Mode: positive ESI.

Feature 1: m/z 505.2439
- 119.0829 [14]
- 161.0582 [34] [C10H9O2+]
- 201.1239 [14]
- 201.1640 [14] [C15H21+]
- 203.0703 [18] [C12H11O3+]
- 203.1772 [16] [C15H23+]
- 219.1760 [25]
- 245.1152 [23] [C15H17O3+]
- 261.0756 [16] [C14H13O5+]
- 265.1262 [14] [C11H21O7+]
- 289.0534 [48] [C11H13O9+]
- 309.1473 [24] [C20H21O3+ (loss of C7H16O6)]
- 323.1963 [15] [C22H27O2+ (loss of C5H10O7)]
- 339.1983 [31] [C15H31O8+ (loss of C12H6O)]
- 341.2088 [30] [C22H29O3+ (loss of C5H8O6)]
- 367.1924 [22] [C16H31O9+ (loss of C11H6)]
- 369.2063 [15]
- 385.1996 [56] [C23H29O5+ (loss of C4H8O4)]
- 459.2339 [20] [C26H35O7+ (loss of CH2O2)]
- 487.2313 [35] [C27H35O8+ (loss of H2O)]
- 488.2301 [24]
- 505.2438 [100] [C27H37O9+ precursor]
-> Best ion formula, uncertain: C27H37O9+. Estimated probability 0.84. Eluted at 199 s.

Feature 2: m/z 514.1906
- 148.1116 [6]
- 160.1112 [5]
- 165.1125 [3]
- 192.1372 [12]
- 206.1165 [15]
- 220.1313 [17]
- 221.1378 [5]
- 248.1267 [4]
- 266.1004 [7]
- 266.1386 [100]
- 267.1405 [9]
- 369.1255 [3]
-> Fragments with one fitting formula: 160.1112 C11H14N+, 148.1116 C10H14N+. Ranked ion formulas (unconfirmed): C23H32NO12+, score 0.45. Eluted at 200 s.

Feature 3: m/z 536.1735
- 85.0266 [7]
- 95.0850 [6] [C7H11+]
- 113.0248 [6]
- 128.0458 [6] [C7H7NNa+]
- 133.0477 [12] [C5H9O4+]
- 175.0401 [6]
- 176.0723 [6]
- 195.0798 [9] [C14H11O+]
- 203.1775 [17] [C15H23+]
- 204.1875 [9]
- 213.0913 [8] [C14H13O2+]
- 221.1051 [7]
- 221.1833 [7]
- 231.0969 [25] [C12H16NaO3+]
- 273.0663 [7]
- 288.1193 [88]
- 299.0885 [6]
- 390.1411 [6]
- 393.1547 [12] [C20H25O8+ (loss of C3H6NNaO4)]
- 492.1844 [6] [C22H31NNaO10+ (loss of CO2)]
- 493.1820 [6]
- 536.1733 [100] [C23H31NNaO12+ precursor]
-> Best ion formula, uncertain: C23H31NNaO12+. This scan alone may not settle the call. Estimated probability 0.69. Eluted at 200 s.

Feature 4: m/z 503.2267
- 95.0472 [17] [C6H7O+]
- 123.0766 [14]
- 133.0624 [22] [C9H9O+]
- 159.0804 [12] [C11H11O+]
- 159.1156 [12] [C12H15+]
- 161.0585 [73] [C10H9O2+]
- 175.0732 [24] [C11H11O2+]
- 185.0946 [18] [C13H13O+]
- 187.0727 [16] [C12H11O2+]
- 213.0875 [15] [C14H13O2+]
- 219.1737 [21] [C15H23O+]
- 291.1350 [16] [C20H19O2+]
- 327.1600 [13] [C13H27O9+ (loss of C14H8)]
- 383.1847 [57] [C23H27O5+ (loss of C4H8O4)]
- 423.2117 [13] [C26H31O5+ (loss of CH4O4)]
- 427.1773 [16]
- 441.2277 [44] [C26H33O6+ (loss of CH2O3)]
- 457.2251 [31]
- 459.2397 [62]
- 485.2192 [18]
- 487.2313 [14]
- 503.2275 [100] [C27H35O9+ precursor]
-> Best ion formula, uncertain: C27H35O9+. Estimated probability 0.60. Eluted at 201 s.
Candidates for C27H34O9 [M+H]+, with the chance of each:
Cyclocalamin, COC(=O)CC1OC(C)(C)C2C(=O)C(O)C3(C)C(CCC4(C)C(c5ccoc5)OC(=O)C5OC543)C12C: 0.10
Isocyclocalamin, COC(=O)CC1OC(C)(C)C2C(O)C(=O)C3(C)C(CCC4(C)C(c5ccoc5)OC(=O)C5OC543)C12C: 0.08
COC(=O)CC1OC(C)(C)C2CC(=O)C3(C)C(C(O)CC4(C)C(c5ccoc5)OC(=O)C5OC543)C12C: 0.04
other: 0.78

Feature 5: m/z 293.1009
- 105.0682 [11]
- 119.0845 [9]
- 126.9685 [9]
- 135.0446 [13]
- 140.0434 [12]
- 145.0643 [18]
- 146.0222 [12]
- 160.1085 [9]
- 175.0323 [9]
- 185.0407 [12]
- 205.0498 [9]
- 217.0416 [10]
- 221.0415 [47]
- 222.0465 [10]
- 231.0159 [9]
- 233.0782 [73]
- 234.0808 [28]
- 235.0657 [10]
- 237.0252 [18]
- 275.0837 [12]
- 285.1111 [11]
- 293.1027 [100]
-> The ion is C15H17O6+. This scan alone may not settle the call. Eluted at 201 s.

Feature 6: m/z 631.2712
- 159.1183 [4]
- 175.0351 [6] [C8H8NaO3+]
- 293.1927 [4] [C14H29O6+]
- 345.1465 [4]
- 467.2419 [5]
- 468.2474 [4]
- 481.1782 [4] [C25H30NaO8+ (loss of C6H14O4)]
- 511.2346 [4]
- 527.2637 [5] [C30H39O8+ (loss of CH5NaO4)]
- 544.2603 [4]
- 551.2852 [4] [C29H43O10+ (loss of C2HNaO2)]
- 563.2175 [4]
- 571.2486 [10]
- 572.2584 [4]
- 586.2516 [4]
- 587.2712 [4]
- 589.2590 [15]
- 590.2666 [4]
- 603.2743 [8] [C30H44NaO11+ (loss of CO)]
- 628.2609 [7]
- 628.7628 [12]
- 631.2700 [100] [C31H44NaO12+ precursor]
-> Best ion formula, uncertain: C31H44NaO12+. This ion alone may not settle the call. Estimated probability 0.78. Eluted at 202 s.

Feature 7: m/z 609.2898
- 185.0813 [18]
- 209.1186 [12]
- 317.1748 [11] [C19H25O4+]
- 357.2021 [9] [C22H29O4+]
- 383.2206 [19] [C24H31O4+]
- 401.2340 [9] [C17H37O10+]
- 407.2177 [19]
- 425.2297 [38] [C26H33O5+ (loss of C5H12O7)]
- 435.2144 [10]
- 443.2390 [25] [C26H35O6+ (loss of C5H10O6)]
- 453.2274 [30] [C20H37O11+ (loss of C11H8O)]
- 454.2251 [11]
- 459.2368 [12]
- 461.2525 [12]
- 471.2351 [60] [C27H35O7+ (loss of C4H10O5)]
- 472.2367 [19]
- 489.2473 [100] [C27H37O8+ (loss of C4H8O4)]
- 490.2500 [30]
- 507.2547 [13] [C27H39O9+ (loss of C4H6O3)]
- 531.2607 [17]
- 549.2681 [29] [C29H41O10+ (loss of C2H4O2)]
- 550.2746 [14]
-> Best ion formula, uncertain: C31H45O12+. Estimated probability 0.80. Eluted at 203 s.

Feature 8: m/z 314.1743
- 116.0699 [23] [C5H10NO2+ (loss of C14H14O)]
- 143.0825 [5]
- 145.0635 [12] [C10H9O+ (loss of C9H15NO2)]
- 149.0571 [23]
- 157.0664 [10]
- 165.0694 [7] [C13H9+ (loss of C6H15NO3)]
- 170.0708 [8]
- 171.0822 [18]
- 171.1058 [5]
- 177.0047 [8]
- 181.0833 [7] [C10H13O3+ (loss of C9H11N)]
- 182.0679 [8]
- 184.0866 [14]
- 199.1108 [100] [C14H15O+ (loss of C5H9NO2)]
- 200.1082 [11]
- 201.1620 [7] [C15H21+ (loss of C4H3NO3)]
- 244.1026 [5]
- 252.1338 [8]
- 262.0999 [6]
- 263.0067 [8]
- 295.1545 [5]
- 301.1144 [5]
-> Best ion formula, uncertain: C19H24NO3+. Estimated probability 0.82. Eluted at 205 s.

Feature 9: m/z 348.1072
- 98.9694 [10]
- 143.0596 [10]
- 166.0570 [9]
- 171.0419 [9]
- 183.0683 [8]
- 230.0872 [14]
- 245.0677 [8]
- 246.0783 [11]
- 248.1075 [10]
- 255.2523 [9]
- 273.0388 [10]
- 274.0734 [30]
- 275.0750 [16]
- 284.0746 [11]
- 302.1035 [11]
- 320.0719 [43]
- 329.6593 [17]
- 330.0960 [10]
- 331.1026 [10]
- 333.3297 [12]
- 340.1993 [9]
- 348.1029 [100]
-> Precursor loses H2O to 330.0960, C2H4 to 320.0719. Eluted at 205 s.

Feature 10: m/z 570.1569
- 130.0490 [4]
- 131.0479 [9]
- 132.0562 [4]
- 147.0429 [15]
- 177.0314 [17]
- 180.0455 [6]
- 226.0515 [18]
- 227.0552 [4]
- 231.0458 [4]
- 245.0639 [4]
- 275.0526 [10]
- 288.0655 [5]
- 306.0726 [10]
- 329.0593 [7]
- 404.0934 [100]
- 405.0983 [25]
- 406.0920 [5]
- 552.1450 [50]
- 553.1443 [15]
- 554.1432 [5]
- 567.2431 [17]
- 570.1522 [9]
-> Precursor loses H2O to 552.1450. Ranked ion formulas (unconfirmed): C32H28NO7S+, score 0.19. Eluted at 206 s.

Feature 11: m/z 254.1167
- 105.0122 [3]
- 105.0329 [85] [C7H5O+ (loss of C9H11NO)]
- 106.0340 [5]
- 120.0454 [3]
- 131.0865 [4]
- 133.1052 [6]
- 149.1321 [3]
- 161.1289 [11]
- 173.0142 [6]
- 194.0493 [4]
- 197.1053 [3]
- 203.1115 [8]
- 209.0306 [4]
- 213.9290 [3]
- 218.9257 [3]
- 232.0597 [8]
- 234.9505 [6]
- 235.1671 [6]
- 235.9716 [3]
- 236.9386 [4]
- 249.0270 [9]
- 254.1160 [100] [C16H16NO2+ precursor]
-> The ion is C16H16NO2+. This scan alone may not settle the call. Estimated probability 0.97. Eluted at 207 s.

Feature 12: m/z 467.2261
- 85.0258 [12]
- 105.0177 [34] [C3H5O4+]
- 109.0287 [13] [C6H5O2+]
- 119.0842 [15] [C9H11+]
- 127.0382 [14] [C6H7O3+]
- 145.0481 [26] [C6H9O4+]
- 145.1004 [18] [C11H13+]
- 147.1137 [17]
- 159.0279 [27] [C6H7O5+]
- 159.1178 [26]
- 161.1307 [32] [C12H17+]
- 201.1611 [26] [C15H21+]
- 202.1645 [12]
- 203.0782 [13]
- 203.1776 [100] [C15H23+]
- 219.1715 [21] [C15H23O+]
- 231.0472 [32] [C9H11O7+]
- 304.0784 [14]
- 409.1823 [39] [C21H29O8+ (loss of C3H6O)]
- 410.1846 [15]
- 465.1336 [13]
- 467.2286 [39] [C24H35O9+ precursor]
-> Best ion formula, uncertain: C24H35O9+. Estimated probability 0.79. Eluted at 207 s.

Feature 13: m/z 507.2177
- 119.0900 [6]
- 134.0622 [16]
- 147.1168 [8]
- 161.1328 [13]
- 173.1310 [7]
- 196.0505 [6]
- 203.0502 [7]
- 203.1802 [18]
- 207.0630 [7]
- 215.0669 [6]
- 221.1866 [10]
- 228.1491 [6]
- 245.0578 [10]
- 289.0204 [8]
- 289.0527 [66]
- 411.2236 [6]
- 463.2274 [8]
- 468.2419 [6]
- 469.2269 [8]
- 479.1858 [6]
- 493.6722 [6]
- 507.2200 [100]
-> Precursor loses CO2 to 463.2274. Fragments with one fitting formula: 147.1168 C11H15+. Eluted at 209 s.

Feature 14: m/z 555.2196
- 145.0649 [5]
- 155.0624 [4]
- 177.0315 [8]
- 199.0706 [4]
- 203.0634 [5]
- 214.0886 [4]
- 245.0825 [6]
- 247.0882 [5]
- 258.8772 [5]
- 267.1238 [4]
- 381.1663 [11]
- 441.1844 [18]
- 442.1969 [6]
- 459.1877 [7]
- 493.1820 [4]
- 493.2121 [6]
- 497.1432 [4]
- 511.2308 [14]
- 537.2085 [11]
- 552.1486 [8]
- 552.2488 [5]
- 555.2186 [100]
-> Best ion formula, uncertain: C28H36NaO10+. This scan alone may not settle the call. Eluted at 210 s.

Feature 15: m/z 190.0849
- 102.9673 [1]
- 118.0657 [1] [C8H8N+ (loss of C3H4O2)]
- 123.0958 [1]
- 128.0444 [1]
- 130.0464 [1]
- 131.0450 [1]
- 133.0504 [1]
- 145.0688 [1]
- 146.0562 [1]
- 147.0646 [3]
- 148.0687 [1]
- 169.0109 [1]
- 174.0553 [2] [C10H8NO2+ (loss of CH4)]
- 175.0625 [12]
- 190.0855 [100] [C11H12NO2+ precursor]
-> Best ion formula, uncertain: C11H12NO2+. This scan alone may not settle the call. Estimated probability 0.86. Eluted at 211 s.
Candidates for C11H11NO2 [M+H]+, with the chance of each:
6-methoxy-2-methyl-1H-quinolin-4-one, COc1ccc2[nH]c(C)cc(=O)c2c1: 0.22
7-methoxy-5-methyl-1H-quinolin-4-one, COc1cc(C)c2c(=O)cc[nH]c2c1: 0.04
other: 0.74

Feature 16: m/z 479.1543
- 122.9888 [6]
- 127.0403 [6]
- 177.0559 [8]
- 189.0511 [8]
- 195.0781 [6] [C14H11O+]
- 213.0891 [18] [C14H13O2+]
- 214.0971 [6]
- 215.0899 [8] [C10H15O5+]
- 217.0828 [5] [C13H13O3+]
- 221.0845 [5]
- 229.0784 [7]
- 231.0534 [6]
- 231.1006 [100] [C14H15O3+]
- 232.1068 [22]
- 233.0786 [10] [C13H13O4+]
- 233.1147 [5] [C14H17O3+]
- 241.0993 [6] [C19H13+]
- 245.0760 [7]
- 297.1048 [6]
- 395.2549 [5]
- 434.8018 [5]
- 441.1566 [6]
-> Likely formula C23H26O11 ([M+H]+, ion C23H27O11+). This scan alone may not settle the call. Estimated probability 0.80. Eluted at 212 s.

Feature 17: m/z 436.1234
- 121.0619 [8]
- 130.0442 [9]
- 167.0719 [12]
- 175.0317 [10]
- 205.0850 [11] [C12H13O3+]
- 237.0305 [9]
- 244.0991 [8]
- 250.1299 [7]
- 274.0708 [95] [C14H12NO5+ (loss of C6H10O5)]
- 275.0758 [14]
- 276.0660 [11] [C17H10NO3+ (loss of C3H12O7)]
- 299.9685 [8]
- 301.1344 [8]
- 307.0885 [9]
- 321.0910 [9]
- 362.0772 [7]
- 365.9094 [7]
- 391.3814 [9]
- 399.1652 [7]
- 409.1424 [8]
- 419.4486 [9]
- 436.1213 [100] [C20H22NO10+ precursor]
-> The ion is C20H22NO10+. Likely class: Organooxygen compounds. This scan alone may not settle the call. Estimated probability 0.97. Eluted at 212 s.

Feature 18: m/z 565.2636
- 119.0838 [17] [C9H11+]
- 153.0534 [21] [C8H9O3+]
- 167.0687 [44] [C9H11O3+]
- 183.1160 [14] [C14H15+]
- 219.0984 [22] [C13H15O3+]
- 381.2041 [17] [C24H29O4+ (loss of C5H12O7)]
- 397.2307 [15]
- 399.2184 [28] [C17H35O10+ (loss of C12H6O)]
- 423.2121 [15] [C26H31O5+ (loss of C3H10O6)]
- 427.2161 [17] [C18H35O11+ (loss of C11H6)]
- 441.2258 [17]
- 445.2250 [31]
- 455.2034 [15] [C26H31O7+ (loss of C3H10O4)]
- 459.2386 [100] [C26H35O7+ (loss of C3H6O4)]
- 460.2407 [21]
- 469.2147 [23] [C27H33O7+ (loss of C2H8O4)]
- 487.2293 [60] [C27H35O8+ (loss of C2H6O3)]
- 488.2401 [18]
- 505.2494 [22]
- 533.2358 [21] [C28H37O10+ (loss of CH4O)]
- 563.1506 [24]
- 565.2642 [71] [C29H41O11+ precursor]
-> Best ion formula, uncertain: C29H41O11+. Estimated probability 0.86. Eluted at 213 s.

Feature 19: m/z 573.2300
- 184.0790 [3]
- 187.0738 [3]
- 214.0563 [3]
- 218.0854 [5]
- 224.0340 [3]
- 289.1483 [3] [C17H19F2N2+]
- 294.0981 [3]
- 376.6696 [4]
- 425.2446 [3]
- 441.1795 [4]
- 459.1971 [13]
- 460.2065 [3] [C29H28F2NO2+ (loss of C3H3N3O2)]
- 469.2274 [6]
- 478.2096 [3]
- 494.1283 [4]
- 496.1868 [3] [C31H27FNO4+ (loss of CH4FN3)]
- 512.1273 [3]
- 530.2440 [5]
- 555.2150 [7] [C32H29F2N4O3+ (loss of H2O)]
- 556.2552 [4]
- 571.2664 [3]
- 573.2271 [100] [C32H31F2N4O4+ precursor]
-> [M+H]+ of C32H30F2N4O4, probably Cc1c(-c2c(F)cc(C(N)=O)c3[nH]c4c(c23)CCC(C(C)(C)O)C4)cccc1-n1c(=O)c2cccc(F)c2n(C)c1=O. Estimated probability 0.83. Eluted at 213 s.
Candidates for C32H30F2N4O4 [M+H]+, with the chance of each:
Cc1c(-c2c(F)cc(C(N)=O)c3[nH]c4c(c23)CCC(C(C)(C)O)C4)cccc1-n1c(=O)c2cccc(F)c2n(C)c1=O: 0.83
other: 0.17

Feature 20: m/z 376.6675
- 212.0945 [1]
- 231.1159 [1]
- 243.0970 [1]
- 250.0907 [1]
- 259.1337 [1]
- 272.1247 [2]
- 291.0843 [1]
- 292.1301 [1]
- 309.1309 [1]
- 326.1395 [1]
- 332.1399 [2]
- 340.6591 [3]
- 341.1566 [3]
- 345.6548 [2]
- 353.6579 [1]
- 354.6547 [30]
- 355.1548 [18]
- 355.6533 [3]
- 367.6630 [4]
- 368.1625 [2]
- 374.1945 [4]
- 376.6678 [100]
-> Reads as inorganic or metal-containing ion. This scan alone may not settle the call. Estimated probability 0.76. Eluted at 214 s.

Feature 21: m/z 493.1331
- 134.0642 [3]
- 147.0448 [6]
- 191.0296 [3]
- 203.0335 [5] [C11H7O4+]
- 242.0760 [3]
- 245.0794 [100] [C14H13O4+]
- 246.0811 [11]
- 247.0867 [3]
- 376.6698 [21]
- 377.1673 [5]
- 377.6662 [4]
- 491.1837 [5]
- 493.1392 [11]
-> Best ion formula, uncertain: C23H25O12+. This scan alone may not settle the call. Estimated probability 0.87. Eluted at 215 s.

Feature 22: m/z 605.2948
- 121.0639 [11] [C8H9O+]
- 163.0739 [9] [C10H11O2+]
- 183.1148 [9]
- 213.1298 [9]
- 281.1525 [10] [C19H21O2+]
- 312.1266 [20]
- 313.1311 [15]
- 315.0887 [20] [C10H19O11+]
- 321.1776 [11] [C20H26NaO2+]
- 323.1974 [10]
- 324.2019 [14]
- 339.1963 [12] [C15H31O8+]
- 347.2029 [12]
- 365.2108 [15]
- 376.6683 [36]
- 377.1721 [14] [C15H30NaO9+]
- 379.1928 [11]
- 383.2211 [45] [C24H31O4+]
- 443.2401 [100]
- 444.2473 [26]
- 445.2350 [13]
- 605.2995 [34]
-> Best ion formula, uncertain: C30H46NaO11+. This scan alone may not settle the call. Estimated probability 0.72. Eluted at 215 s.

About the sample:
Organism: Citrus sinensis
Instrument: maXis 4G
Study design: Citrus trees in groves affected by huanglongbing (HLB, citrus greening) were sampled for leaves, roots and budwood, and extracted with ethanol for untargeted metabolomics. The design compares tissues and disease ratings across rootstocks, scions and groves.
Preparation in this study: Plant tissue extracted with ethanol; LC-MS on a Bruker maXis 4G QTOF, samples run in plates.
Sample: strain: Valencia; material: Leaf; genotype: rootstock: Swingle; hlb disease rating: 3
Project: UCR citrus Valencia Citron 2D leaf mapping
